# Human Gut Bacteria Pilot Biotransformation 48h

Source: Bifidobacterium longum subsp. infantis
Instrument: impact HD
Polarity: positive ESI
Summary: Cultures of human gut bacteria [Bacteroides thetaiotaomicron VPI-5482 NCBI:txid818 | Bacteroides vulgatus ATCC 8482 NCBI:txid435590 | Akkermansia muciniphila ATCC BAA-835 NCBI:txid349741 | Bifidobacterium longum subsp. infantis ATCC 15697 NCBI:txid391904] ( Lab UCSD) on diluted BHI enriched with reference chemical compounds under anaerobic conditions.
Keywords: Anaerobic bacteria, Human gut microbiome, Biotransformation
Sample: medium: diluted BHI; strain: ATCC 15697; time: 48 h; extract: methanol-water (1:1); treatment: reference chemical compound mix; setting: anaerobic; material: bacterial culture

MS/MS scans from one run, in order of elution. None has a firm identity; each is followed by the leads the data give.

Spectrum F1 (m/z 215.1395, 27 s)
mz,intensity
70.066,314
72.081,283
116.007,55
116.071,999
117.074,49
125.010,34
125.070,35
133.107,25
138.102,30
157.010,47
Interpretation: Likely formula C10H18N2O3 ([M+H]+, ion C10H19N2O3+). A better scan would help confirm this. Confidence 0.82.
Peaks:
- 70.066: C4H8N+
- 72.081: C4H10N+
- 116.071: C5H10NO2+ (loss of C5H9NO)
Structure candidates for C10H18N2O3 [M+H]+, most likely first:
- Valylproline, CC(C)C(N)C(=O)N1CCCC1C(=O)O (0.10)
- none of these (0.90)

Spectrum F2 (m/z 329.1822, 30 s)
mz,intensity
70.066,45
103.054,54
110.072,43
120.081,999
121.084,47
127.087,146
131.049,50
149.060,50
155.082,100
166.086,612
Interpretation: Likely formula C14H24N4O5 ([M+H]+, ion C14H25N4O5+). A better scan would help confirm this. Confidence 0.88.
Peaks:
- 70.066: C4H8N+
- 103.054: C8H7+
- 110.072: C5H8N3+
- 120.081: C8H10N+
- 127.087: C6H11N2O+
- 131.049: C9H7O+
- 149.060: C9H9O2+
- 155.082: C7H11N2O2+
- 166.086: C9H12NO2+
Structure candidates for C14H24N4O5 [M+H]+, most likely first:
- Asn-Val-Pro, CC(C)C(NC(=O)C(N)CC(N)=O)C(=O)N1CCCC1C(=O)O (0.33)
- none of these (0.67)

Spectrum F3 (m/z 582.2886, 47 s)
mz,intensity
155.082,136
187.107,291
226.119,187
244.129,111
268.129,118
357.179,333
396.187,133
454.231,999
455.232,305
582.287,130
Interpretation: Likely formula C25H39N7O9 ([M+H]+, ion C25H40N7O9+). Confidence 0.75.
Peaks:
- 155.082: C7H11N2O2+
- 187.107: C8H15N2O3+
- 226.119: C10H16N3O3+
- 244.129: C8H16N6O3+•
- 268.129: C12H18N3O4+
- 357.179: C17H27NO7+•
- 454.231: C20H32N5O7+
- 582.287: C25H40N7O9+ (precursor)
Structure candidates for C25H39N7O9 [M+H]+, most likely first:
- CC(N)C(=O)NCC(=O)N1CCCC1C(=O)N1CC(O)CC1C(=O)NCC(=O)N1CCCC1C(=O)NC(C)C(=O)O (in silico) (0.16)
- none of these (0.84)

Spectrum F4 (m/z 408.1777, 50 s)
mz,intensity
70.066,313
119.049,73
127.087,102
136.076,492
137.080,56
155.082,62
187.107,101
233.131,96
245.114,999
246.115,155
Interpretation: [M+H]+ of C19H25N3O7; probably Tyr-Pro-Glu, NC(Cc1ccc(O)cc1)C(=O)N1CCCC1C(=O)NC(CCC(=O)O)C(=O)O or a near isomer. Class: Polypeptides. Confidence 0.73.
Peaks:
- 70.066: C4H8N+
- 119.049: C8H7O+
- 127.087: C6H11N2O+
- 136.076: C8H10NO+
- 155.082: C7H11N2O2+
- 187.107: C8H15N2O3+
- 245.114: C10H17N2O5+
Structure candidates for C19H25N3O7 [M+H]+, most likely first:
- Tyr-Pro-Glu, NC(Cc1ccc(O)cc1)C(=O)N1CCCC1C(=O)NC(CCC(=O)O)C(=O)O (0.73)
- none of these (0.27)

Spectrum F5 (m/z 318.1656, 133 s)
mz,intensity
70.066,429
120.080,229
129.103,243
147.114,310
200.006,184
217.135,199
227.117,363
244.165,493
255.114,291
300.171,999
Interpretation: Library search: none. No formula scored well. Precursor loses C2H2O3 to 244.165. Low-mass fragments fit 147.114 C6H15N2O2+, 70.066 C4H8N+.

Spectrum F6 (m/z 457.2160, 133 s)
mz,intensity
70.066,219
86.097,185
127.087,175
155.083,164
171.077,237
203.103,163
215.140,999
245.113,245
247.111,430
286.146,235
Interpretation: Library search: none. No formula scored well. Low-mass fragments fit 171.077 C7H11N2O3+, 127.087 C6H11N2O+, 86.097 C5H12N+, 70.066 C4H8N+.

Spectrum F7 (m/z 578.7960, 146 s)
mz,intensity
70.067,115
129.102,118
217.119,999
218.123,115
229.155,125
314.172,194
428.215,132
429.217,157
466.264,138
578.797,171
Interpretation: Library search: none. No formula scored well.

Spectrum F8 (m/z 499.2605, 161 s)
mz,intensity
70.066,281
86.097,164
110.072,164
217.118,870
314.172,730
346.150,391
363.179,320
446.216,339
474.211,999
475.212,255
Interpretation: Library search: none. No formula scored well. Low-mass fragments fit 110.072 C5H8N3+, 70.066 C4H8N+.

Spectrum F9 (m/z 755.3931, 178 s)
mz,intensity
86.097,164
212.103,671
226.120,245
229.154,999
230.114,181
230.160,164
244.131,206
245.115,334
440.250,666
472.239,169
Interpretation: Likely formula C33H54N8O12 ([M+H]+, ion C33H55N8O12+). A better scan would help confirm this. Confidence 0.75.
Peaks:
- 86.097: C5H12N+
- 212.103: C9H14N3O3+
- 229.154: C11H21N2O3+
- 230.114: C9H16N3O4+
- 244.131: C11H14N7+
- 245.115: C11H13N6O+
- 472.239: C19H38NO12+

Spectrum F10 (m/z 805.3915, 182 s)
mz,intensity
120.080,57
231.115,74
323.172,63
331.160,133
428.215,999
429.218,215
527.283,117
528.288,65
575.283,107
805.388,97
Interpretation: Ion formula probably C37H57N8O10S+. Confidence 0.56.
Peaks:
- 120.080: C8H10N+
- 428.215: C18H30N5O7+
- 805.388: C37H57N8O10S+ (precursor)

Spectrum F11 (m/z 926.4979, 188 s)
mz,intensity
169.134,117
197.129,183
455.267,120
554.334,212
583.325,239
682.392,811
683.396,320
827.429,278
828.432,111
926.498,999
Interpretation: [M+H]+ of C45H67N9O12; a weak lead is CCC(C)C(NC(=O)C(Cc1ccccc1)NC(=O)C1CCCN1C(=O)C1CCCN1C(=O)C(N)C(C)C)C(=O)NC(CCC(N)=O)C(=O)N1CCCC1C(=O)NC(CCC(=O)O)C(=O)O or something close to it. Confidence 0.50.
Peaks:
- 169.134: C9H17N2O+
- 197.129: C10H17N2O2+
- 827.429: C40H59N8O11+ (loss of C5H9NO)
- 926.498: C45H68N9O12+ (precursor)

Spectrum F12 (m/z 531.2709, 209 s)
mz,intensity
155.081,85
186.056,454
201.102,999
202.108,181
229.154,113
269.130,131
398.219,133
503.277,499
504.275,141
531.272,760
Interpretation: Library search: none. No formula scored well. Precursor loses CO to 503.277.
